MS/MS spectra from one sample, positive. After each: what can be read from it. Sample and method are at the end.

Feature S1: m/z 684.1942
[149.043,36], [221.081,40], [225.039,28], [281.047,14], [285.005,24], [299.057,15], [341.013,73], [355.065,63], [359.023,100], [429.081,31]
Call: Likely siloxane background ion. It comes off at 1.5 min.

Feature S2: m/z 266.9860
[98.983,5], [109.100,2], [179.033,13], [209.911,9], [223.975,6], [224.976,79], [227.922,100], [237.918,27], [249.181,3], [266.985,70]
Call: Likely inorganic or metal-containing ion. It comes off at 1.6 min.

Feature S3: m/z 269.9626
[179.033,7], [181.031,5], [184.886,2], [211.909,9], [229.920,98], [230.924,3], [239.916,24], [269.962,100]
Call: Likely inorganic or metal-containing ion. It comes off at 1.6 min.

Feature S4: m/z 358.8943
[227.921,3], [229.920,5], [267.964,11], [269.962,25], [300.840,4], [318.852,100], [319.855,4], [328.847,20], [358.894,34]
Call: Likely inorganic or metal-containing ion. It comes off at 1.8 min.

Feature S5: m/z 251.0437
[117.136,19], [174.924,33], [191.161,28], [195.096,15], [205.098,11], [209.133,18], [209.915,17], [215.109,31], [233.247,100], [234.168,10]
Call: Likely inorganic or metal-containing ion. This scan alone may not settle the call. It comes off at 2.0 min.

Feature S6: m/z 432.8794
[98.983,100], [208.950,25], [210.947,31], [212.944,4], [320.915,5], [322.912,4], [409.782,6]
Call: Likely inorganic or metal-containing ion. It comes off at 2.1 min.

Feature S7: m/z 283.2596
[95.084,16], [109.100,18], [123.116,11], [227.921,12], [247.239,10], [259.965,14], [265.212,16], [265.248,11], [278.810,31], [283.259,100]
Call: Neutral losses: H2O to 265.248, 2 H2O to 247.239. No formula scored well. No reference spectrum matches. It comes off at 2.2 min.

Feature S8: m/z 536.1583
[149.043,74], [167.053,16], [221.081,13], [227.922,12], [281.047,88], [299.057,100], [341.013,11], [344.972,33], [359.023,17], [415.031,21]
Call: Likely siloxane background ion. It comes off at 2.4 min.

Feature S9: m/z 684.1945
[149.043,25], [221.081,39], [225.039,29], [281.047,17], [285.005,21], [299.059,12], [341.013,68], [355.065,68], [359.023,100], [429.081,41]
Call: Likely siloxane background ion. It comes off at 2.5 min.

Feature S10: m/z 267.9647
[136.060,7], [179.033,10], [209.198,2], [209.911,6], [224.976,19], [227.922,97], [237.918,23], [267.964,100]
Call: Likely inorganic or metal-containing ion. It comes off at 2.5 min.

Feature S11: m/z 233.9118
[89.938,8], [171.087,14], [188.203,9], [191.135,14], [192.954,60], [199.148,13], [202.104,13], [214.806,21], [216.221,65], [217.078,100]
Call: Likely inorganic or metal-containing ion. This scan alone may not settle the call. It comes off at 2.6 min.

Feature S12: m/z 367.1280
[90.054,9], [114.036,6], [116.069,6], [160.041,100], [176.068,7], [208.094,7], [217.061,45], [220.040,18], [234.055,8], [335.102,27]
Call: Neutral losses: CH4O to 335.102. Candidate ion formulas, none certain: C12H23N4O7S+ (91% of fragment height). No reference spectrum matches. It comes off at 2.7 min.

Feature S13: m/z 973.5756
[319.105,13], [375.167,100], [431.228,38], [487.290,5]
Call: Ion formula probably C54H82N2NaO12+. This scan alone may not settle the call. It comes off at 2.8 min.
Assigned peaks: 319.105 C17H16N2NaO3+

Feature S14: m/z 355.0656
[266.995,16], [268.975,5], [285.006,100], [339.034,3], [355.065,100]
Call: Likely siloxane background ion. It comes off at 3.5 min.

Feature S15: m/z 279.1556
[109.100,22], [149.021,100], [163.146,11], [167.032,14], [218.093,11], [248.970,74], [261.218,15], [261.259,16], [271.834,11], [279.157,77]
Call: Ion formula probably C14H24NaO4+. It comes off at 3.5 min.

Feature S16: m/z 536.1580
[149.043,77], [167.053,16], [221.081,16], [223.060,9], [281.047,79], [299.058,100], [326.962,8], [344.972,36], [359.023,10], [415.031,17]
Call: Likely siloxane background ion. It comes off at 3.7 min.

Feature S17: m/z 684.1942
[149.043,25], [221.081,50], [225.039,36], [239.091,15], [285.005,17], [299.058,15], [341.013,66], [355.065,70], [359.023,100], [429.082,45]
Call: Likely siloxane background ion. It comes off at 4.1 min.

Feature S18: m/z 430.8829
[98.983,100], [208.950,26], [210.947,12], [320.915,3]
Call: Likely inorganic or metal-containing ion. It comes off at 4.2 min.

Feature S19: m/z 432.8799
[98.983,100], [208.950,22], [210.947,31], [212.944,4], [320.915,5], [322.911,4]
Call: Likely inorganic or metal-containing ion. It comes off at 4.2 min.

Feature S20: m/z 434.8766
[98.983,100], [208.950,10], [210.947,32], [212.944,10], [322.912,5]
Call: Likely inorganic or metal-containing ion. It comes off at 4.7 min.

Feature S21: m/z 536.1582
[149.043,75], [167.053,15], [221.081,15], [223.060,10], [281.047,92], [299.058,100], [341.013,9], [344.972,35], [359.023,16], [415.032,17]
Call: Likely siloxane background ion. It comes off at 4.8 min.

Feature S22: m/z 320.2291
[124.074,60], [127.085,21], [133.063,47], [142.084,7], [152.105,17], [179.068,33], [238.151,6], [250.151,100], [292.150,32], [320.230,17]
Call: No formula scored well. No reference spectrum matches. It comes off at 4.9 min.

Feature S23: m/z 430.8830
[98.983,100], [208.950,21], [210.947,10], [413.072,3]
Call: Likely inorganic or metal-containing ion. It comes off at 5.3 min.

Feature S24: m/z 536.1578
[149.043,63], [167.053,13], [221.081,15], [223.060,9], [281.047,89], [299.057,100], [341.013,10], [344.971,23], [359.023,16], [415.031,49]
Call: Likely siloxane background ion. It comes off at 5.9 min.

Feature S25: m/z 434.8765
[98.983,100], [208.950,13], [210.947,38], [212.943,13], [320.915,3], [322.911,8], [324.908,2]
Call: Likely inorganic or metal-containing ion. It comes off at 6.1 min.

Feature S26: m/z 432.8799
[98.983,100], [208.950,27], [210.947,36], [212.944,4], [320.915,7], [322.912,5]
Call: Likely inorganic or metal-containing ion. It comes off at 6.6 min.

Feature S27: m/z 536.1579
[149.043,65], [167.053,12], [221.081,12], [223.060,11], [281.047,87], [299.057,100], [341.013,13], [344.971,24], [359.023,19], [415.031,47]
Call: Likely siloxane background ion. It comes off at 7.2 min.

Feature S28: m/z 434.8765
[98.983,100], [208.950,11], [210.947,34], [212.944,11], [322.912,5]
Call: Likely inorganic or metal-containing ion. It comes off at 7.2 min.

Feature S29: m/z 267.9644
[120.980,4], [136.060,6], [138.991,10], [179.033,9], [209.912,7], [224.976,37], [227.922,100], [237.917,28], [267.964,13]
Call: Likely inorganic or metal-containing ion. It comes off at 7.2 min.

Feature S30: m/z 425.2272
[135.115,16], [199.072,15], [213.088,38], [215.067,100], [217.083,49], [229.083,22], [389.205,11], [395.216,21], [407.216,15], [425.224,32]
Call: Neutral losses: H2O to 407.216, CH2O to 395.216, 2 H2O to 389.205. No formula scored well. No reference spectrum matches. It comes off at 7.7 min.

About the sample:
Sample origin: Homo sapiens
Instrument: LTQ Orbitrap Velos
Material: cultured lung cells, lipid extract
Method: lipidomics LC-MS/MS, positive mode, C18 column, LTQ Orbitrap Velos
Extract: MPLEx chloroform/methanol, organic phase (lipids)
Time: 24 h
Treatment: mock infection
Strain: Calu-3
Title: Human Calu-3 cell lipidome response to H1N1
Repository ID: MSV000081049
